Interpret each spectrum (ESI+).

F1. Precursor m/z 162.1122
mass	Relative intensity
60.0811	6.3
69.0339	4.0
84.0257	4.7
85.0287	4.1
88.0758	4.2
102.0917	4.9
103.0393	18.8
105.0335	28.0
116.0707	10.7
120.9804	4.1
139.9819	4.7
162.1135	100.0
Ion formula C7H16NO3+; adduct and structure open. Estimated probability 1.00. RT = 7.6 min.
Peak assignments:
- 60.0811: C3H10N+
- 69.0339: C4H5O+ (loss of C3H11NO2)
- 85.0287: C4H5O2+ (loss of C3H11NO)
- 88.0758: C4H10NO+ (loss of C3H6O2)
- 102.0917: C5H12NO+ (loss of C2H4O2)
- 103.0393: C4H7O3+ (loss of C3H9N)
- 116.0707: C5H10NO2+ (loss of C2H6O)
- 162.1135: precursor

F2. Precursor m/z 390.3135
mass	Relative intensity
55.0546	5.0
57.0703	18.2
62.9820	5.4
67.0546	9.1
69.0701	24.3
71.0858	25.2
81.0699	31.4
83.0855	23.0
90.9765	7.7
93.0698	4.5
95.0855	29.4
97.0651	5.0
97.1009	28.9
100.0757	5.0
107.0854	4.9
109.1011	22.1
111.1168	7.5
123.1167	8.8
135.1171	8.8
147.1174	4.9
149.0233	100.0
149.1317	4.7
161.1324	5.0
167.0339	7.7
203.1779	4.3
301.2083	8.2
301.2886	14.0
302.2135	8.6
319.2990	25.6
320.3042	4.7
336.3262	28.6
Low-mass fragments fit 161.1324 C12H17+, 135.1171 C10H15+, 123.1167 C9H15+, 111.1168 C8H15+, 109.1011 C8H13+, 100.0757 C5H10NO+, 97.1009 C7H13+, 95.0855 C7H11+, 83.0855 C6H11+, 81.0699 C6H9+, 71.0858 C5H11+, 69.0701 C5H9+, 67.0546 C5H7+, 57.0703 C4H9+. No formula scored well. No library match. RT = 7.6 min

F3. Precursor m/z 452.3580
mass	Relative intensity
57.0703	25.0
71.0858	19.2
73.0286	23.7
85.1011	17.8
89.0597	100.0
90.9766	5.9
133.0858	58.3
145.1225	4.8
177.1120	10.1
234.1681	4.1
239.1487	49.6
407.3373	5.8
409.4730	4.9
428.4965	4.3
Likely formula C23H46O7 ([M+NH4]+, ion C23H50NO7+). Class: Carboxylic acids and derivatives. Estimated probability 0.87. RT = 7.6 min.
Chance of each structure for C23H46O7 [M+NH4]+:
- CCCCCCCCCCCCOCCOCCOCCOCCOCCOC=O (in silico), p=0.09
- C=CCCCCCCCCCOCCOCCOCCOCCOCCOCCO, p=0.07
- something else, p=0.84
Peak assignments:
- 57.0703: C4H9+
- 71.0858: C5H11+
- 73.0286: C3H5O2+
- 85.1011: C6H13+
- 89.0597: C4H9O2+
- 133.0858: C6H13O3+
- 145.1225: C8H17O2+
- 177.1120: C8H17O4+
- 239.1487: C10H23O6+
- 407.3373: C22H47O6+ (loss of CH3NO)

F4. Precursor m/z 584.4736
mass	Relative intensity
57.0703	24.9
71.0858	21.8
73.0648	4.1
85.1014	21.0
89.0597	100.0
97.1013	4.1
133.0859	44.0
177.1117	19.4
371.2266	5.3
Tentatively CCCCCCCCCCCCCCOCCOCCOCCOCCOCCOCCOCCOCCO or a related isomer (C30H62O9, [M+NH4]+). Class: Organooxygen compounds. Estimated probability 0.60. RT = 7.7 min.
Chance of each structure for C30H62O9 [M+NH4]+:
- CCCCCCCCCCCCCCOCCOCCOCCOCCOCCOCCOCCOCCO, p=0.60
- something else, p=0.40
Peak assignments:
- 57.0703: C4H9+
- 71.0858: C5H11+
- 73.0648: C4H9O+
- 85.1014: C6H13+
- 89.0597: C4H9O2+
- 97.1013: C7H13+
- 133.0859: C6H13O3+
- 177.1117: C8H17O4+
- 371.2266: C16H35O9+

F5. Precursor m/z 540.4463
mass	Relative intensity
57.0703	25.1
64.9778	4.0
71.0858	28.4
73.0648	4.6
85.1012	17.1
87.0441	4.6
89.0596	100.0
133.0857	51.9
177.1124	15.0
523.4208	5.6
Tentatively CCCCCCCCCCCCCCOCCOCCOCCOCCOCCOCCOCCO or a related isomer (C28H58O8, [M+NH4]+). Class: Organooxygen compounds. Estimated probability 0.63. RT = 7.7 min.
Chance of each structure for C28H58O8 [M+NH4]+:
- CCCCCCCCCCCCCCOCCOCCOCCOCCOCCOCCOCCO, p=0.63
- something else, p=0.37
Peak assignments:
- 57.0703: C4H9+
- 71.0858: C5H11+
- 73.0648: C4H9O+
- 85.1012: C6H13+
- 87.0441: C4H7O2+
- 523.4208: C28H59O8+ (loss of NH3)

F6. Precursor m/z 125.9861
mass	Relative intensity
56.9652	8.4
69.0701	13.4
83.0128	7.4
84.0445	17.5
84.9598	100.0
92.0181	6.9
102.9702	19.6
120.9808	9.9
Probably not a sample metabolite as such: calcium adduct ion, CaC3H4NO2+. Estimated probability 0.65. RT = 7.7 min

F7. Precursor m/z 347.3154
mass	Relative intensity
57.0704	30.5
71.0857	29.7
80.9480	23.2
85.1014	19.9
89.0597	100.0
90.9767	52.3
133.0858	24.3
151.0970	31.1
Tentatively 2-[2-(2-tetradecoxyethoxy)ethoxy]ethanol, CCCCCCCCCCCCCCOCCOCCOCCO or a related isomer (C20H42O4, [M+H]+). Class: Organooxygen compounds. Estimated probability 0.69. RT = 7.8 min.
Chance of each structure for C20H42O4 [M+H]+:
- 2-[2-(2-tetradecoxyethoxy)ethoxy]ethanol, CCCCCCCCCCCCCCOCCOCCOCCO, p=0.69
- something else, p=0.31
Peak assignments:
- 57.0704: C4H9+
- 71.0857: C5H11+
- 85.1014: C6H13+
- 151.0970: C6H15O4+

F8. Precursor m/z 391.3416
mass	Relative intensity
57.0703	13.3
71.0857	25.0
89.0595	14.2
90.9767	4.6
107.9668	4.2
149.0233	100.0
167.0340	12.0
Ion formula probably C22H47O5+. RT = 7.8 min

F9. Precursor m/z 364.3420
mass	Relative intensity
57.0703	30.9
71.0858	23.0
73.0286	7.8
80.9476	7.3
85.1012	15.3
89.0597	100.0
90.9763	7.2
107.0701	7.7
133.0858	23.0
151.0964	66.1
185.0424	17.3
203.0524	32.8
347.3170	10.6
Tentatively 2-[2-(2-tetradecoxyethoxy)ethoxy]ethanol, CCCCCCCCCCCCCCOCCOCCOCCO or a related isomer (C20H42O4, [M+NH4]+). Estimated probability 0.63. RT = 7.8 min.
Chance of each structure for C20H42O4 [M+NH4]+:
- 2-[2-(2-tetradecoxyethoxy)ethoxy]ethanol, CCCCCCCCCCCCCCOCCOCCOCCO, p=0.63
- something else, p=0.37
Peak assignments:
- 57.0703: C4H9+
- 71.0858: C5H11+
- 73.0286: C3H5O2+
- 85.1012: C6H13+
- 107.0701: C4H11O3+
- 151.0964: C6H15O4+
- 347.3170: C20H43O4+ (loss of NH3)

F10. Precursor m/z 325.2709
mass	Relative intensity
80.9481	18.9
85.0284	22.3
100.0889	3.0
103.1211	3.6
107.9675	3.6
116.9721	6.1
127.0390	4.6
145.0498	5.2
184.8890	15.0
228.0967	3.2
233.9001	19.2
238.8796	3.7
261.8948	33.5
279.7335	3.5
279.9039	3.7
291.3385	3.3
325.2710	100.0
Low-mass fragments fit 85.0284 C4H5O2+. No formula scored well. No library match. RT = 7.9 min

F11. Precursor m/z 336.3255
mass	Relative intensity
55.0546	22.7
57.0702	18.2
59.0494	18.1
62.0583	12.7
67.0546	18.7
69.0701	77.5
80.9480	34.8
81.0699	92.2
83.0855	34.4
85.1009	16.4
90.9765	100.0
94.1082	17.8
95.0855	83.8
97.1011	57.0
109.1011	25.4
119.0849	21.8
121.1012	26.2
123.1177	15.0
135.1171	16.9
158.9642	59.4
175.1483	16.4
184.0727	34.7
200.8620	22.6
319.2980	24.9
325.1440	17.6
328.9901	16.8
Neutral losses: NH3 to 319.2980. Low-mass fragments fit 135.1171 C10H15+, 121.1012 C9H13+, 119.0849 C9H11+, 109.1011 C8H13+, 97.1011 C7H13+, 95.0855 C7H11+, 85.1009 C6H13+, 83.0855 C6H11+, 81.0699 C6H9+, 69.0701 C5H9+, 67.0546 C5H7+, 59.0494 C3H7O+, 57.0702 C4H9+, 55.0546 C4H7+. No formula scored well. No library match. RT = 7.9 min

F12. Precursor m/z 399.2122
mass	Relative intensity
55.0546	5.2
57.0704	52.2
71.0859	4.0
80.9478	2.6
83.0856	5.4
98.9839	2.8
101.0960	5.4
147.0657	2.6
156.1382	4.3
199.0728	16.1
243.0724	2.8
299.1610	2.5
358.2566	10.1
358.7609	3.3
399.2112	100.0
Low-mass fragments fit 156.1382 C9H18NO+, 101.0960 C6H13O+, 83.0856 C6H11+, 71.0859 C5H11+, 57.0704 C4H9+, 55.0546 C4H7+. No formula scored well. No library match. RT = 7.9 min

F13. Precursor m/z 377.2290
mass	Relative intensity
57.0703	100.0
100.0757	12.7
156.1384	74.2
Low-mass fragments fit 156.1384 C9H18NO+, 100.0757 C5H10NO+, 57.0703 C4H9+. No formula scored well. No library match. RT = 8.0 min

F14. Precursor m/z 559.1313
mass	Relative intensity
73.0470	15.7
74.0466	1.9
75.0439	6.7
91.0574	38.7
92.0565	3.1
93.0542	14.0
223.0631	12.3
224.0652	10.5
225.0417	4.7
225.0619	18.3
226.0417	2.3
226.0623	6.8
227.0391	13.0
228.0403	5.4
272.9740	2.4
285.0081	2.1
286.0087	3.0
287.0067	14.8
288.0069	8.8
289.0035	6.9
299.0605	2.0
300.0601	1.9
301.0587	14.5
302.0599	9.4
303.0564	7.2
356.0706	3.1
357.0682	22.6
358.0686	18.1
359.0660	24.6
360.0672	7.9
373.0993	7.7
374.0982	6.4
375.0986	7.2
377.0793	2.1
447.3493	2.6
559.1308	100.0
Low-mass fragments fit 93.0542 C3H9O3+, 75.0439 C3H7O2+. No formula scored well. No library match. RT = 8.1 min

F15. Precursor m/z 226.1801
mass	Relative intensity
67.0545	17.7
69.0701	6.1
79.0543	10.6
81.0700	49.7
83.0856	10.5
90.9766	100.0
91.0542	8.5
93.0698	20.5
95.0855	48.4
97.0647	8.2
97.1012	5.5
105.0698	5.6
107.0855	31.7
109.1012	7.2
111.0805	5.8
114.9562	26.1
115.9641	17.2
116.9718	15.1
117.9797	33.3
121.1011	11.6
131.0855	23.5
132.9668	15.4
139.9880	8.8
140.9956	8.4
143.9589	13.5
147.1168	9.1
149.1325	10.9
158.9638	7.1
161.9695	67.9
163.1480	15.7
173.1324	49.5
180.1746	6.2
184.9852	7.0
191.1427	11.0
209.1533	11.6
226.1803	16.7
Ion formula probably C13H24NO2+. This ion alone may not settle the call. Estimated probability 0.67. RT = 8.1 min.
Peak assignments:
- 67.0545: C5H7+
- 69.0701: C5H9+
- 79.0543: C6H7+
- 81.0700: C6H9+
- 83.0856: C6H11+
- 91.0542: C7H7+
- 93.0698: C7H9+
- 95.0855: C7H11+
- 97.0647: C6H9O+
- 97.1012: C7H13+
- 105.0698: C8H9+
- 107.0855: C8H11+
- 109.1012: C8H13+
- 111.0805: C7H11O+
- 121.1011: C9H13+
- 131.0855: C10H11+ (loss of C3H13NO2)
- 147.1168: C11H15+ (loss of C2H9NO2)
- 149.1325: C11H17+ (loss of C2H7NO2)
- 163.1480: C12H19+ (loss of CH5NO2)
- 173.1324: C13H17+ (loss of 2 H2O + NH3)
- 180.1746: C12H22N+ (loss of CH2O2)
- 191.1427: C13H19O+ (loss of H2O + NH3)
- 209.1533: C13H21O2+ (loss of NH3)
- 226.1803: precursor

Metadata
Source given for the study: food metagenome
Mass spectrometer: maXis
Run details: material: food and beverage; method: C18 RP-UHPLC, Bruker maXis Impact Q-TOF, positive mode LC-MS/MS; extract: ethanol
Dataset: Global Foodomics dataset 3500
Repository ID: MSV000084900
